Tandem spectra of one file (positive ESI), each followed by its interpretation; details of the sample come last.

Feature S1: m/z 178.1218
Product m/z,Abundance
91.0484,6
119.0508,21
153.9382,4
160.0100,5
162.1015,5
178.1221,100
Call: Best ion formula, uncertain: C11H16NO+. A better scan would help confirm this. It comes off at 9.5 min.

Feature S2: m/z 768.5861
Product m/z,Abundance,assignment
125.0000,10,C2H6O4P+
146.9804,3,
153.1148,3,
184.0724,100,C5H15NO4P+
185.0810,5,C9H13O4+
381.0318,3,
577.5229,3,
579.5106,4,C33H72O5P+
585.4883,3,
604.0784,3,
625.5172,4,
627.5328,9,C41H71O4+
628.5467,5,
629.5495,24,C41H73O4+
630.5634,3,
715.9711,3,
766.5507,7,
768.5875,34,C44H83NO7P+ (precursor)
Call: Tentatively the lipid PC O-36:4 (C44H82NO7P, [M+H]+). It comes off at 9.5 min.

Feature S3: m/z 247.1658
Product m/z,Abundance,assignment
122.1004,7,
124.0857,100,C6H10N3+
148.0911,17,
152.9993,9,
186.1231,11,
189.1096,6,
204.0226,7,
218.1422,11,
219.9836,6,
230.0990,5,
231.1282,5,
238.1175,15,
247.1656,36,C12H19N6+ (precursor)
Call: Best ion formula, uncertain: C12H19N6+. A better scan would help confirm this. It comes off at 9.5 min.

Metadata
Source: Mus musculus
Acquired on: Bruker impact HD (Q-TOF)
Preparation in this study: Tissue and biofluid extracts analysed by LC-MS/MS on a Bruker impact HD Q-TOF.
Time: embryonic day 17.5
Dataset: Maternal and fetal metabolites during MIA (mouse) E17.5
Tags: Microbiome, pregnancy, fetomaternal
